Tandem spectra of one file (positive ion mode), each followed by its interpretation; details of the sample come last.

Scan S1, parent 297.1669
strong (>30%): 133.065 [C9H9O+ loss of C5H17NaO4]
medium (5-30%): 91.058 127.037 [C4H8NaO3+ loss of C10H18O2] 266.999 283.030 297.167 [precursor]
weak (<5%): 52.941 57.070 [C4H9+] 67.055 69.034 73.048 81.070 83.050 95.086 107.086 151.075 225.043 281.050
ID: Tentative composition C14H26NaO5+. Another ion of the same compound would help confirm this. RT = 266 s

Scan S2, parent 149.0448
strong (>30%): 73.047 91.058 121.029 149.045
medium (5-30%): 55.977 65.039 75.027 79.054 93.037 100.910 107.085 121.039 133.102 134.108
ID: Small ions: 79.054 C6H7+. RT = 267 s

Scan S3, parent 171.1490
strong (>30%): 72.045 [C3H6NO+ loss of C6H13N] 89.071 [C3H9N2O+ loss of C6H10] 171.149 [precursor]
medium (5-30%): 55.055 [C4H7+ loss of C5H12N2O] 69.070 [C5H9+ loss of C4H10N2O] 83.086 [C6H11+ loss of C3H8N2O]
weak (<5%): 57.070 73.029 81.070 93.070 95.086 97.065 107.086 135.117 142.146 148.977 153.127
ID: [M+H]+ of C9H18N2O; best candidate, uncertain: 3-Cyclohexyl-1,1-dimethylurea, CN(C)C(=O)NC1CCCCC1. RT = 268 s.
Structure candidates for C9H18N2O [M+H]+, most likely first: 0.51 3-Cyclohexyl-1,1-dimethylurea, CN(C)C(=O)NC1CCCCC1; 0.49 none of these

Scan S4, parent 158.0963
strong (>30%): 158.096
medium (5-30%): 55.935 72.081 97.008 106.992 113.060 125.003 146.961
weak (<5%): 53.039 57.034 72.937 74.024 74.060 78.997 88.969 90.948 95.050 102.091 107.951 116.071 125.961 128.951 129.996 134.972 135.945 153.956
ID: Unknown. RT = 269 s

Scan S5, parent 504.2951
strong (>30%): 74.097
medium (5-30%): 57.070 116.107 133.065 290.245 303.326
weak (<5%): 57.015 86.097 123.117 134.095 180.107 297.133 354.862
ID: Candidate ion formulas, none certain: C28H42NO7+ (77% of fragment height). If C28H42NO7+: peaks explained: 133.065 C9H9O+, 123.117 C9H15+, 57.070 C4H9+. RT = 271 s

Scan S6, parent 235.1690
strong (>30%): 57.070 [C4H9+ loss of C11H14O2] 133.065 [C9H9O+ loss of C6H14O] 235.169 [precursor]
medium (5-30%): 98.975 105.070 [C8H9+ loss of C7H14O2] 116.986 155.019 169.035 171.013 179.106 [C11H15O2+ loss of C4H8] 179.143 [C12H19O+ loss of C3H4O] 183.050 197.066 199.045 225.097
weak (<5%): 56.965 107.086 [C8H11+ loss of C7H12O2] 112.874 121.101 [C9H13+ loss of C6H10O2] 123.080 [C8H11O+ loss of C7H12O] 143.002 225.019
ID: C15H23O2+; most likely C15H22O2 as [M+H]+. No structure assigned. RT = 274 s.
Structure candidates for C15H22O2 [M+H]+, most likely first: 0.10 3,5-Di-tert-butylsalicylaldehyde, CC(C)(C)c1cc(C=O)c(O)c(C(C)(C)C)c1; 0.08 3,5-Ditert-butyl-4-hydroxybenzaldehyde, CC(C)(C)c1cc(C=O)cc(C(C)(C)C)c1O; 0.82 none of these

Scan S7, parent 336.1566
strong (>30%): 124.112 [C8H14N+] 136.052 [C5H11ClNO+]
medium (5-30%): 56.050 [C3H6N+] 123.117 [C9H15+] 242.138 [C12H20NO4+ loss of C3H7ClO]
weak (<5%): 81.070 [C6H9+] 162.068 336.157 [precursor]
ID: Tentative composition C15H27ClNO5+. RT = 274 s.
Structure candidates for C15H26ClNO5 [M+H]+, most likely first: 0.15 CC1(C)CC(OC(=O)CCC(=O)O)CC(C)(C)N1OCCCl (in silico); 0.85 none of these

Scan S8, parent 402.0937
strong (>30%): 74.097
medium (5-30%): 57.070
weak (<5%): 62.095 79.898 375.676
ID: Small ions: 74.097 C4H12N+. Candidate ion formulas, none certain: C19H20N3O3S2+ (53% of fragment height). RT = 274 s

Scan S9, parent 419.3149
strong (>30%): 57.070 [C4H9+] 71.086 [C5H11+] 85.102 [C6H13+] 149.023 [C8H5O3+]
medium (5-30%): 74.097 146.029 301.188
ID: C26H43O4+; most likely C26H42O4 as [M+H]+. No structure assigned. Likely class: Benzene and substituted derivatives. RT = 281 s.
Structure candidates for C26H42O4 [M+H]+, most likely first: 0.30 Diisononyl phthalate, CC(C)CCCCCCOC(=O)c1ccccc1C(=O)OCCCCCCC(C)C; 0.05 Bis(3,5,5-trimethylhexyl) phthalate, CC(CCOC(=O)c1ccccc1C(=O)OCCC(C)CC(C)(C)C)CC(C)(C)C; 0.03 bis(2,4-dimethylheptyl) benzene-1,2-dicarboxylate, CCCC(C)CC(C)COC(=O)c1ccccc1C(=O)OCC(C)CC(C)CCC; 0.62 none of these

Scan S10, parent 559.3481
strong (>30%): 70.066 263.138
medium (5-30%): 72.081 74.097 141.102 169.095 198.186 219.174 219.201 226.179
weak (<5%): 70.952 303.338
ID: Small ions: 141.102 C7H13N2O+, 74.097 C4H12N+, 72.081 C4H10N+, 70.066 C4H8N+. RT = 283 s

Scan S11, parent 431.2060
strong (>30%): 133.065 [C9H9O+]
medium (5-30%): 69.034 [C4H5O+] 135.080 [C9H11O+] 220.113
ID: Tentative composition C24H31O7+. RT = 283 s

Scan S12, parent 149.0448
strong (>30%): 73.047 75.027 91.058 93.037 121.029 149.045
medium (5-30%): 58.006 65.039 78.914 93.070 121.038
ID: Unknown. RT = 289 s

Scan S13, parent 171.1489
strong (>30%): 72.045 [C3H6NO+ loss of C6H13N] 89.071 [C3H9N2O+ loss of C6H10] 171.149 [precursor]
medium (5-30%): 55.055 [C4H7+ loss of C5H12N2O] 69.070 [C5H9+ loss of C4H10N2O] 73.029 83.086 [C6H11+ loss of C3H8N2O] 135.117
weak (<5%): 57.070 81.070 93.070 95.086 97.065 [C6H9O+ loss of C3H10N2] 107.086 111.117 153.127
ID: [M+H]+ of C9H18N2O; best candidate, uncertain: 3-Cyclohexyl-1,1-dimethylurea, CN(C)C(=O)NC1CCCCC1. RT = 290 s.
Structure candidates for C9H18N2O [M+H]+, most likely first: 0.51 3-Cyclohexyl-1,1-dimethylurea, CN(C)C(=O)NC1CCCCC1; 0.49 none of these

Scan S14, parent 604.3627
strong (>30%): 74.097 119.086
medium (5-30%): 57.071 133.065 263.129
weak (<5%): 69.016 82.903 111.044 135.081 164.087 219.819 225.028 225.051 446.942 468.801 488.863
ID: Candidate ion formulas, none certain: C37H50NO6+ (63% of fragment height). If C37H50NO6+: fragments: 263.129 C15H19O4+, 135.081 C9H11O+, 133.065 C9H9O+, 119.086 C9H11+, 111.044 C6H7O2+, 74.097 C4H12N+, 57.071 C4H9+. RT = 292 s

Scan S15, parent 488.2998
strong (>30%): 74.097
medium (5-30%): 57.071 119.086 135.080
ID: Candidate ion formulas, none certain: C28H42NO6+ (85% of fragment height). If C28H42NO6+: fragment formulas: 135.080 C9H11O+, 119.086 C9H11+, 74.097 C4H12N+, 57.071 C4H9+. RT = 295 s

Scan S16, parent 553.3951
strong (>30%): 70.066 [C4H8N+] 86.097 [C5H12N+] 215.139 [C10H19N2O3+]
medium (5-30%): 72.081 [C4H10N+] 198.185 [C12H24NO+] 220.057 [C6H10N3O6+] 220.082 [C8H14NO6+] 328.223 [C16H30N3O4+]
weak (<5%): 65.082 116.915 141.912 183.148 211.144 [C11H19N2O2+] 226.181 [C13H24NO2+] 275.099 295.218 303.327
ID: C29H53N4O6+; most likely C29H52N4O6 as [M+H]+. No structure assigned. Likely class: Polypeptides. RT = 296 s

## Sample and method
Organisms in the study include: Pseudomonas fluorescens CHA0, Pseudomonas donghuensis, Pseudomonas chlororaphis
Mass spectrometer: Q Exactive HF
Preparation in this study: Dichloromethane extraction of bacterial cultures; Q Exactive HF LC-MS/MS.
Extract: dichloromethane
Title: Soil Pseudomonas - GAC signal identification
